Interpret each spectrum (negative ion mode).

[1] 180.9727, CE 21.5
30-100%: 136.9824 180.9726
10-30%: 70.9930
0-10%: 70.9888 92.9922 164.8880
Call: Likely inorganic or metal-containing ion. Estimated probability 0.80. Observed at 40.3 min.

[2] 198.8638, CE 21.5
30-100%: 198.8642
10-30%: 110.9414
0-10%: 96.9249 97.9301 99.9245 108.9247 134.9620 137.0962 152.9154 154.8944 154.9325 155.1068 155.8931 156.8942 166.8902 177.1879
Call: Likely inorganic or metal-containing ion. Estimated probability 0.80. The spectrum may be mixed. Observed at 40.3 min.

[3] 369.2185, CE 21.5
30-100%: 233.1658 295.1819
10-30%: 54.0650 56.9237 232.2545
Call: Best ion formula, uncertain: C22H29N2O3-. Estimated probability 0.82. Observed at 40.3 min.
Fragment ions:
  233.1658: C14H21N2O-
  295.1819: C19H23N2O- (C3H6O2 lost)

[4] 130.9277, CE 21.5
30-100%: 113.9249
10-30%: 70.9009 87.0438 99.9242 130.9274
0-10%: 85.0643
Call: Likely inorganic or metal-containing ion. Estimated probability 0.80. Observed at 40.3 min.

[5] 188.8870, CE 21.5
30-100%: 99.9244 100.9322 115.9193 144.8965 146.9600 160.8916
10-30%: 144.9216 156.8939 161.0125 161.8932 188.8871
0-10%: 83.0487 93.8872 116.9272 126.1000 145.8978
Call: Likely inorganic or metal-containing ion. Estimated probability 0.80. Observed at 40.3 min.

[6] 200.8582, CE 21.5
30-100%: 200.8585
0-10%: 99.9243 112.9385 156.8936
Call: Likely inorganic or metal-containing ion. A better scan would help confirm this. Estimated probability 0.78. Observed at 40.3 min.

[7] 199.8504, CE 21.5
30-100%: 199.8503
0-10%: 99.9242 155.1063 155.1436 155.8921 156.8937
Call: Likely inorganic or metal-containing ion. Estimated probability 0.80. Observed at 40.3 min.

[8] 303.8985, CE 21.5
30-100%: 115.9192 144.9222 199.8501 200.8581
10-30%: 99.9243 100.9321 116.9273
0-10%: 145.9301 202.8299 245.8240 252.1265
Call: Likely inorganic or metal-containing ion. Estimated probability 0.80. Observed at 40.3 min.

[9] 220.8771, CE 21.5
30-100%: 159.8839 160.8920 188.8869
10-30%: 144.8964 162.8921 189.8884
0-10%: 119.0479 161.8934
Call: Likely inorganic or metal-containing ion. Estimated probability 0.80. Observed at 40.3 min.

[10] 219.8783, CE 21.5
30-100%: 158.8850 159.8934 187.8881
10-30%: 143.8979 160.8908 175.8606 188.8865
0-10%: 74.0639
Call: Likely inorganic or metal-containing ion. Estimated probability 0.80. Observed at 40.3 min.

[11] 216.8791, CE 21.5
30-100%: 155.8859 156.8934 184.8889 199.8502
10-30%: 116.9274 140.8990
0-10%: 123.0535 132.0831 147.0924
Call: Likely inorganic or metal-containing ion. Estimated probability 0.80. The spectrum may be mixed. Observed at 40.4 min.

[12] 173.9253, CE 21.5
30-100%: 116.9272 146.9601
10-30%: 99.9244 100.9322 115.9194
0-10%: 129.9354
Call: Likely inorganic or metal-containing ion. Estimated probability 0.80. Observed at 40.4 min.

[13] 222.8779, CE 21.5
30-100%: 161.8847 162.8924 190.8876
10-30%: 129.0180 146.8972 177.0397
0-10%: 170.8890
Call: Likely inorganic or metal-containing ion. Estimated probability 0.80. Observed at 40.4 min.

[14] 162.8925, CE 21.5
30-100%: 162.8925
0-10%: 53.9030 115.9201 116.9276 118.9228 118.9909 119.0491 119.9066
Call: Likely inorganic or metal-containing ion. A better scan would help confirm this. Estimated probability 0.78. Observed at 40.4 min.

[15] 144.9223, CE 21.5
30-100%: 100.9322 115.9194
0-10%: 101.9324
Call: Likely inorganic or metal-containing ion. Estimated probability 0.80. Observed at 40.4 min.

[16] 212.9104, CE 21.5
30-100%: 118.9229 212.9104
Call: Likely inorganic or metal-containing ion. Estimated probability 0.80. Observed at 40.4 min.

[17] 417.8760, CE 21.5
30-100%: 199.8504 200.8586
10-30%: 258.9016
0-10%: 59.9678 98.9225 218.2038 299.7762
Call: Likely inorganic or metal-containing ion. Estimated probability 0.80. Observed at 40.4 min.

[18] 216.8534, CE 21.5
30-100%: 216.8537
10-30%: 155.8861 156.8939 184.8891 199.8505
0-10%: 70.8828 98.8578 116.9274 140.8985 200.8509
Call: Likely inorganic or metal-containing ion. Estimated probability 0.80. Observed at 40.4 min.

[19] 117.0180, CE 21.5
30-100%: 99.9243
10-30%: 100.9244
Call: Likely inorganic or metal-containing ion. A better scan would help confirm this. Estimated probability 0.78. The spectrum may be mixed. Observed at 40.4 min.

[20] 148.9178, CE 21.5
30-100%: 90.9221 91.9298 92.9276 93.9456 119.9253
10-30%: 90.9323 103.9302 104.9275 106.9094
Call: Likely inorganic or metal-containing ion. Estimated probability 0.80. Observed at 40.4 min.

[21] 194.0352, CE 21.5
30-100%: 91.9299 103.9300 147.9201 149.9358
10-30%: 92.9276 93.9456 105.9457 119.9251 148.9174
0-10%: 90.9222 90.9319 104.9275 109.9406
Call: Likely inorganic or metal-containing ion. Estimated probability 0.80. The spectrum may be mixed. Observed at 40.4 min.

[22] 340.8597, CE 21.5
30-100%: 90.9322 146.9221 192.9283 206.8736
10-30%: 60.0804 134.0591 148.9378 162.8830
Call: Likely inorganic or metal-containing ion. Estimated probability 0.80. Observed at 40.4 min.

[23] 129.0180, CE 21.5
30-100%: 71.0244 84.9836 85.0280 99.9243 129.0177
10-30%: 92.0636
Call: Likely inorganic or metal-containing ion. A better scan would help confirm this. Estimated probability 0.78. The spectrum may be mixed. Observed at 40.4 min.

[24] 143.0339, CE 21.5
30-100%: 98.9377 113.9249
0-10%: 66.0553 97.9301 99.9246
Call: Likely inorganic or metal-containing ion. Estimated probability 0.80. The spectrum may be mixed. Observed at 40.4 min.

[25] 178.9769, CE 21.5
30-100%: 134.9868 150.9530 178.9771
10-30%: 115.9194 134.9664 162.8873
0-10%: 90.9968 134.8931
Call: Likely inorganic or metal-containing ion. Estimated probability 0.80. Observed at 40.4 min.

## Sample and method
Sample origin: Solanum lycopersicum
Instrument: Thermo Q Exactive Plus Orbitrap
Study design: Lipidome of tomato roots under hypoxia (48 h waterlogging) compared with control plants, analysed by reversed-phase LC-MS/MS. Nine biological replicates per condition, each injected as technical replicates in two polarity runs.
Material: roots
Method: C30 reversed phase, negative mode
Extract: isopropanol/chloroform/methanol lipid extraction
Strain: Moneymaker
Treatment: hypoxia (48 h waterlogging)
Title: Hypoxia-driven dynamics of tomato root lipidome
